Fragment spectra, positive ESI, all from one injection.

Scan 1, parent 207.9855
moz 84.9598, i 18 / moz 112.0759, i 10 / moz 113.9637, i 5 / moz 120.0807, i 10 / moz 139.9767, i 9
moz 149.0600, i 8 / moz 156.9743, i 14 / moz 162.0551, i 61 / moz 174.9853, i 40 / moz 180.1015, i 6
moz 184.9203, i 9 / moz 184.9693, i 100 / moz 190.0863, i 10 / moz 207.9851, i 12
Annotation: No confident match or formula. Observed at 1.5 min.

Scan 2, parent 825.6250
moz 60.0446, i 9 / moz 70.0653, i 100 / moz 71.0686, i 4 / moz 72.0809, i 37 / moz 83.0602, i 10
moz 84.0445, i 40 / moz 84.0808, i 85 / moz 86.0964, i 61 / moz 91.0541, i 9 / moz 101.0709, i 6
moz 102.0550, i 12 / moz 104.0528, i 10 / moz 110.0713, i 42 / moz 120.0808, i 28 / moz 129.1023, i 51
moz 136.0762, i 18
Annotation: Small ions: 136.0762 C8H10NO+, 129.1023 C6H13N2O+, 120.0808 C8H10N+, 110.0713 C5H8N3+, 102.0550 C4H8NO2+, 101.0709 C4H9N2O+, 91.0541 C7H7+, 86.0964 C5H12N+, 84.0808 C5H10N+, 84.0445 C4H6NO+, 83.0602 C4H7N2+, 72.0809 C4H10N+, 70.0653 C4H8N+, 60.0446 C2H6NO+. Observed at 2.6 min.

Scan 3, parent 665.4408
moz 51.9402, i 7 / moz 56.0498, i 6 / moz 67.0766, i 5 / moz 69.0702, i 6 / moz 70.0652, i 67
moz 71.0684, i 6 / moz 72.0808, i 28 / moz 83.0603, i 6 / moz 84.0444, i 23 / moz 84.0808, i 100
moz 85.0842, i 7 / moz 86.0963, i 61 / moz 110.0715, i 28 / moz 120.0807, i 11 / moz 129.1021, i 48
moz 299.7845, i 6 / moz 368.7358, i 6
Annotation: Small ions: 129.1021 C6H13N2O+, 120.0807 C8H10N+, 110.0715 C5H8N3+, 86.0963 C5H12N+, 84.0808 C5H10N+, 84.0444 C4H6NO+, 83.0603 C4H7N2+, 72.0808 C4H10N+, 70.0652 C4H8N+, 69.0702 C5H9+, 56.0498 C3H6N+. Observed at 2.5 min.

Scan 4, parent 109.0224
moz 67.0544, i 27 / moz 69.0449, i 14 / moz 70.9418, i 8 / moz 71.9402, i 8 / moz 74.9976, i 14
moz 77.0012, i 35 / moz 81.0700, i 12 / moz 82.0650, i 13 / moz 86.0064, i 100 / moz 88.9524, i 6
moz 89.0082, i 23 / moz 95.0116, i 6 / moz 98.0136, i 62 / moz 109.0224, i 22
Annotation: Unknown. Observed at 3.0 min.

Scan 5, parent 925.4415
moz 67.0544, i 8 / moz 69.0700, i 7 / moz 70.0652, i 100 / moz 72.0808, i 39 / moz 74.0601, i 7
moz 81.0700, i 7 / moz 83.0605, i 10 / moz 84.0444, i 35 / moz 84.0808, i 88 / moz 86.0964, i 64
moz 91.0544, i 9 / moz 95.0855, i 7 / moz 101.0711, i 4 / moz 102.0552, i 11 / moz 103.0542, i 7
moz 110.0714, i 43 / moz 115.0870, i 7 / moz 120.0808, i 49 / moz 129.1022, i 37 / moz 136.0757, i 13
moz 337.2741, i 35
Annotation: Small ions: 136.0757 C8H10NO+, 129.1022 C6H13N2O+, 120.0808 C8H10N+, 115.0870 C5H11N2O+, 110.0714 C5H8N3+, 103.0542 C8H7+, 102.0552 C4H8NO2+, 95.0855 C7H11+, 91.0544 C7H7+, 86.0964 C5H12N+, 84.0808 C5H10N+, 84.0444 C4H6NO+, 83.0605 C4H7N2+, 81.0700 C6H9+, 74.0601 C3H8NO+, 72.0808 C4H10N+, 70.0652 C4H8N+, 69.0700 C5H9+, 67.0544 C5H7+. Observed at 2.6 min.

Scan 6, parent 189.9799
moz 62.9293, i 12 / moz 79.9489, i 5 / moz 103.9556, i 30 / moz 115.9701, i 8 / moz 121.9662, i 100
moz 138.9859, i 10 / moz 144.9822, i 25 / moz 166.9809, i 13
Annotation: Reads as inorganic or metal-containing ion. Observed at 2.3 min.

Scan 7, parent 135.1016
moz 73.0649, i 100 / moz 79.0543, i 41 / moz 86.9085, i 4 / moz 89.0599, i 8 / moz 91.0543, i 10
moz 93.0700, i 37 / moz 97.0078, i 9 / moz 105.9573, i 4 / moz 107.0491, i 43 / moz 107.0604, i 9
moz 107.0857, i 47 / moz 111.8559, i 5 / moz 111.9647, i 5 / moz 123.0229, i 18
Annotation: Tentatively 2-(2-Ethoxyethoxy)ethanol, CCOCCOCCO (C6H14O3, [M+H]+). Observed at 2.1 min.

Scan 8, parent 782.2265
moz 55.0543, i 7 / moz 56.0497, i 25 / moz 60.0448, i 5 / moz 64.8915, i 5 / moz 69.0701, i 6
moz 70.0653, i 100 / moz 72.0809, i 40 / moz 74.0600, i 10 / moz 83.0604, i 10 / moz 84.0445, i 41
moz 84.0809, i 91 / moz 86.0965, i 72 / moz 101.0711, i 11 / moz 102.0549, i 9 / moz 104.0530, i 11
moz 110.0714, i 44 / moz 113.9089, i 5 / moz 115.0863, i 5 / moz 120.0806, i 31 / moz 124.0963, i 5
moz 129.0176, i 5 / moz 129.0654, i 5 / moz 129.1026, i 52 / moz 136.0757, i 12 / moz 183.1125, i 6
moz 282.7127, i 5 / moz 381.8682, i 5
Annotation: Small ions: 136.0757 C8H10NO+, 129.1026 C6H13N2O+, 129.0654 C5H9N2O2+, 120.0806 C8H10N+, 115.0863 C5H11N2O+, 110.0714 C5H8N3+, 102.0549 C4H8NO2+, 101.0711 C4H9N2O+, 86.0965 C5H12N+, 84.0809 C5H10N+, 84.0445 C4H6NO+, 83.0604 C4H7N2+, 74.0600 C3H8NO+, 72.0809 C4H10N+, 70.0653 C4H8N+, 69.0701 C5H9+, 56.0497 C3H6N+, 55.0543 C4H7+. Observed at 2.7 min.

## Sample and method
Instrument: Q Exactive
Run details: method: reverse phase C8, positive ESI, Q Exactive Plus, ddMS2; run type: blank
Study: Mice GIMap Large-Intestine Positive
Accession: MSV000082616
